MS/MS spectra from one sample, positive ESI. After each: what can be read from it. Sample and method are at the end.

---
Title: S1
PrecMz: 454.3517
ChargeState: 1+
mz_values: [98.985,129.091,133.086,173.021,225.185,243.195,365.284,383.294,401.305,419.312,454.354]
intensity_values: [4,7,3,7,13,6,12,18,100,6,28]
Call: Unknown. Retention time: 5.2 min.

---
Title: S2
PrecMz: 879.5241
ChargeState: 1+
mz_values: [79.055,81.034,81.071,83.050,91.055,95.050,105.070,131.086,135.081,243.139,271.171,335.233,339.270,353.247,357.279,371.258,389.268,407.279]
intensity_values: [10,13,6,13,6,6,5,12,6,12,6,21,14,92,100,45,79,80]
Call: By mass alone: 135.081 C9H11O+, 131.086 C10H11+, 105.070 C8H9+, 95.050 C6H7O+, 91.055 C7H7+, 83.050 C5H7O+, 81.071 C6H9+, 81.034 C5H5O+, 79.055 C6H7+. Retention time: 5.2 min.

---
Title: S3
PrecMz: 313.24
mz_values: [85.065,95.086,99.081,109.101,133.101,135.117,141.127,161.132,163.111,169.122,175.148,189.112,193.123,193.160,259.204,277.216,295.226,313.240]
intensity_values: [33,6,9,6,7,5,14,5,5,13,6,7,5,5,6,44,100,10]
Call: By mass alone: 135.117 C10H15+, 109.101 C8H13+, 99.081 C6H11O+, 95.086 C7H11+, 85.065 C5H9O+. Retention time: 5.2 min.

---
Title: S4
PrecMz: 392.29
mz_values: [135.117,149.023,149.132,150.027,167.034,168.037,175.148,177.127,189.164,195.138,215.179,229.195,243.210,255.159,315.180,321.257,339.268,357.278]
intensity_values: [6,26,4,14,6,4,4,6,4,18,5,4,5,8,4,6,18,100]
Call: By mass alone: 135.117 C10H15+. Retention time: 5.2 min.

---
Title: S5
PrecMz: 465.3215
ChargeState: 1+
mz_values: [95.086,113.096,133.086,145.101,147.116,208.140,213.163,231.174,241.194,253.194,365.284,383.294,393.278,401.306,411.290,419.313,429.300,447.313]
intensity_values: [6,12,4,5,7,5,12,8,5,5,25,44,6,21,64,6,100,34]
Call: By mass alone: 147.116 C11H15+, 113.096 C7H13O+, 95.086 C7H11+. Retention time: 5.2 min.

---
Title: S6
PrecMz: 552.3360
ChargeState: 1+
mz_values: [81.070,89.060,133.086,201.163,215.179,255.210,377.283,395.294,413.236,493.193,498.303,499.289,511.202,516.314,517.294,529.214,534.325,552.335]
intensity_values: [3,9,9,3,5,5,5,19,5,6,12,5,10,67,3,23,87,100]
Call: By mass alone: 133.086 C6H13O3+, 89.060 C4H9O2+. Retention time: 5.2 min.

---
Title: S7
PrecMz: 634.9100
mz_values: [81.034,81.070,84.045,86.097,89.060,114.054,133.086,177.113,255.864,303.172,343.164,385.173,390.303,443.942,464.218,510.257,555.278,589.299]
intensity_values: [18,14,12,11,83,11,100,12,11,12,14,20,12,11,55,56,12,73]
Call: By mass alone: 89.060 C4H9O2+, 86.097 C5H12N+, 84.045 C4H6NO+, 81.070 C6H9+, 81.034 C5H5O+. Retention time: 5.3 min.

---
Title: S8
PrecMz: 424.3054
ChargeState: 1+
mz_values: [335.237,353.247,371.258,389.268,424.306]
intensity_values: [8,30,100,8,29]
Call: No annotation. Retention time: 5.3 min.

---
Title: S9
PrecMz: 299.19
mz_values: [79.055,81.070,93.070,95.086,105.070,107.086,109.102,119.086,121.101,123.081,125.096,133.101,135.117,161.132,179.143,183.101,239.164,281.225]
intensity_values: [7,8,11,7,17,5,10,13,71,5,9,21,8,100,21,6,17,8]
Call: By mass alone: 161.132 C12H17+, 135.117 C10H15+, 133.101 C10H13+, 121.101 C9H13+, 119.086 C9H11+, 109.102 C8H13+, 105.070 C8H9+, 95.086 C7H11+, 93.070 C7H9+, 81.070 C6H9+, 79.055 C6H7+. Retention time: 5.4 min.

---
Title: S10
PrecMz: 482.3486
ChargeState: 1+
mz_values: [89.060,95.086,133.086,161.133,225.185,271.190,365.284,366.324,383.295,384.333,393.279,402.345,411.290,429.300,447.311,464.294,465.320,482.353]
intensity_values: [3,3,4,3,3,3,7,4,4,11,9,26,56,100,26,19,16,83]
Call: Unassigned. Retention time: 5.4 min.

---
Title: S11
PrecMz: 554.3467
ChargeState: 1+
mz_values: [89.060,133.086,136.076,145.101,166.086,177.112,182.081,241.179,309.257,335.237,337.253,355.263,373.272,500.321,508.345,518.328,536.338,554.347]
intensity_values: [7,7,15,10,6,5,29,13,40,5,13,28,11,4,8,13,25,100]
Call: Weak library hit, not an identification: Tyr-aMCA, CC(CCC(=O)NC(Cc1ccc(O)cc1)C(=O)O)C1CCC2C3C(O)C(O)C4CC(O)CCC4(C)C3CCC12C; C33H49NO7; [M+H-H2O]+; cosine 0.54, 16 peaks. By mass alone: 145.101 C11H13+, 89.060 C4H9O2+. Retention time: 5.4 min.

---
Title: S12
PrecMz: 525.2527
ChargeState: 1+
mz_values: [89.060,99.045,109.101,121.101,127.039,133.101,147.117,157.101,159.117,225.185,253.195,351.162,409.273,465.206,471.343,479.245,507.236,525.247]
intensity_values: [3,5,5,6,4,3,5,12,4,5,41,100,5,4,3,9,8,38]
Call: By mass alone: 157.101 C12H13+, 121.101 C9H13+, 109.101 C8H13+. Retention time: 5.4 min.

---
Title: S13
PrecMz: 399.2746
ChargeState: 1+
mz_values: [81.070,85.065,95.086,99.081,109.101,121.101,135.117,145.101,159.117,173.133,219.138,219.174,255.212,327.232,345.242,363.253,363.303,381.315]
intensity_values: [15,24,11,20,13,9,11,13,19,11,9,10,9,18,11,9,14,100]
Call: By mass alone: 173.133 C13H17+, 159.117 C12H15+, 145.101 C11H13+, 135.117 C10H15+, 121.101 C9H13+, 109.101 C8H13+, 99.081 C6H11O+, 95.086 C7H11+, 85.065 C5H9O+, 81.070 C6H9+. Retention time: 5.4 min.

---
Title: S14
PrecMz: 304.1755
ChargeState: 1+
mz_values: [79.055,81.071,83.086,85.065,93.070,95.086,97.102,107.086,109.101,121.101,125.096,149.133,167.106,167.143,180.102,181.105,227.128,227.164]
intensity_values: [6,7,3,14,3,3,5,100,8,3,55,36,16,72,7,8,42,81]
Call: By mass alone: 109.101 C8H13+, 107.086 C8H11+, 85.065 C5H9O+, 81.071 C6H9+, 79.055 C6H7+. Retention time: 5.4 min.

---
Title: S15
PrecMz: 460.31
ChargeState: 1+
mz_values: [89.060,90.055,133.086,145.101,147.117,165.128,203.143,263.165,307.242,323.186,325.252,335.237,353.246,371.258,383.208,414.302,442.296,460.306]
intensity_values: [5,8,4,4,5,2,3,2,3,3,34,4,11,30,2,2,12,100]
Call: By mass alone: 165.128 C11H17O+, 147.117 C11H15+, 145.101 C11H13+, 90.055 C3H8NO2+, 89.060 C4H9O2+. Retention time: 5.4 min.

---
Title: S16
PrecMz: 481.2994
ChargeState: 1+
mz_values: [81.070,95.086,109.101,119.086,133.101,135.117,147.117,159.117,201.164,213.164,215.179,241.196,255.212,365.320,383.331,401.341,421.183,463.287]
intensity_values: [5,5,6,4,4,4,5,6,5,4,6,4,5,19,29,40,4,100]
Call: By mass alone: 159.117 C12H15+, 147.117 C11H15+, 109.101 C8H13+. Retention time: 5.4 min.

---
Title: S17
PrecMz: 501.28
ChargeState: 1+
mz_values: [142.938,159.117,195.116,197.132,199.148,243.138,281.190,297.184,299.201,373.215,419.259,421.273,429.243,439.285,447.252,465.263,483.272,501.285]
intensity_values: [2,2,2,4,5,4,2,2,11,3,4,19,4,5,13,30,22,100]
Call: By mass alone: 159.117 C12H15+. Retention time: 5.4 min.

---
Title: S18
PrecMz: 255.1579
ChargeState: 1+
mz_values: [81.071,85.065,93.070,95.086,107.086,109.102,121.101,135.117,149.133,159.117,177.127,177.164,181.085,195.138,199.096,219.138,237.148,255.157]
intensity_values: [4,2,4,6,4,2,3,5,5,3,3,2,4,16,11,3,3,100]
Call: By mass alone: 149.133 C11H17+, 135.117 C10H15+, 121.101 C9H13+, 109.102 C8H13+, 107.086 C8H11+, 95.086 C7H11+, 93.070 C7H9+, 85.065 C5H9O+, 81.071 C6H9+. Retention time: 5.5 min.

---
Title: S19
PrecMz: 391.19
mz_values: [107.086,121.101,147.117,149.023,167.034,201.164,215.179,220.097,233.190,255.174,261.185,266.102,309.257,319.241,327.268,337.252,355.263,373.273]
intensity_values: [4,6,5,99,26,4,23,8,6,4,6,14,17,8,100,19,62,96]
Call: By mass alone: 147.117 C11H15+, 121.101 C9H13+. Retention time: 5.5 min.

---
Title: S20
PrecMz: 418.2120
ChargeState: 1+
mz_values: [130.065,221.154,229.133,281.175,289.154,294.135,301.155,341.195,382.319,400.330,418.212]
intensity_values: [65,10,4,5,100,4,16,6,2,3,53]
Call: By mass alone: 130.065 C9H8N+. Retention time: 5.5 min.

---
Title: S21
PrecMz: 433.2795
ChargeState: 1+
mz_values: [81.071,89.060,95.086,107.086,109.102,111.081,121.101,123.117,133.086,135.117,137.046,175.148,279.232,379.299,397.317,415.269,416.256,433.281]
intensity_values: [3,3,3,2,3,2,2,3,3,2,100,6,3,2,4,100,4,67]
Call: No confident match or formula. Retention time: 5.5 min.

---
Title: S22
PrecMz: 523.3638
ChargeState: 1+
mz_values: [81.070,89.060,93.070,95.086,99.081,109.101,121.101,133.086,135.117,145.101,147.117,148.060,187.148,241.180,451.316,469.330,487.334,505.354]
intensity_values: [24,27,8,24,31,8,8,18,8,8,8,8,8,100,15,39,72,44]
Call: By mass alone: 147.117 C11H15+, 145.101 C11H13+, 135.117 C10H15+, 121.101 C9H13+, 109.101 C8H13+, 99.081 C6H11O+, 95.086 C7H11+, 93.070 C7H9+, 89.060 C4H9O2+, 81.070 C6H9+. Retention time: 5.5 min.

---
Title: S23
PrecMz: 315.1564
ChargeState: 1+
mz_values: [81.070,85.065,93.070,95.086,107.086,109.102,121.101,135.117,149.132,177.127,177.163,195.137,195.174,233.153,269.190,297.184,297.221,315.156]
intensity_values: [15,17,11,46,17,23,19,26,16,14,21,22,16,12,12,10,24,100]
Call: By mass alone: 149.132 C11H17+, 135.117 C10H15+, 121.101 C9H13+, 109.102 C8H13+, 107.086 C8H11+, 95.086 C7H11+, 93.070 C7H9+, 85.065 C5H9O+, 81.070 C6H9+. Retention time: 5.5 min.

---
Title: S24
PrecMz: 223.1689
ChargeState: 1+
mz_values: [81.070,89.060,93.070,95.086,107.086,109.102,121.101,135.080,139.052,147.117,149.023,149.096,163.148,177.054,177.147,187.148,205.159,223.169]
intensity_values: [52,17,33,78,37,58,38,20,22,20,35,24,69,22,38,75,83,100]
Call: By mass alone: 163.148 C12H19+, 149.096 C10H13O+, 147.117 C11H15+, 121.101 C9H13+, 109.102 C8H13+, 107.086 C8H11+, 95.086 C7H11+, 93.070 C7H9+, 89.060 C4H9O2+, 81.070 C6H9+. Retention time: 5.5 min.

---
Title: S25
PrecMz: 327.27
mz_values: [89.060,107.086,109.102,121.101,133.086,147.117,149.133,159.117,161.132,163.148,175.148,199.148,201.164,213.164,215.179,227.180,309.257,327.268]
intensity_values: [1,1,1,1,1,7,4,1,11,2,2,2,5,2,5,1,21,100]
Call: By mass alone: 161.132 C12H17+, 159.117 C12H15+, 149.133 C11H17+, 147.117 C11H15+, 121.101 C9H13+, 109.102 C8H13+, 107.086 C8H11+, 89.060 C4H9O2+. Retention time: 5.6 min.

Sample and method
Organism or sample type: Homo sapiens
Acquired on: Q Exactive
Study design: Fecal samples from participants of a citizen-science gut microbiome project (American Gut and UK gut) were analysed by mass spectrometry.
Sample metadata: material: feces; method: Q Exactive
Dataset: AMG SeedGrant
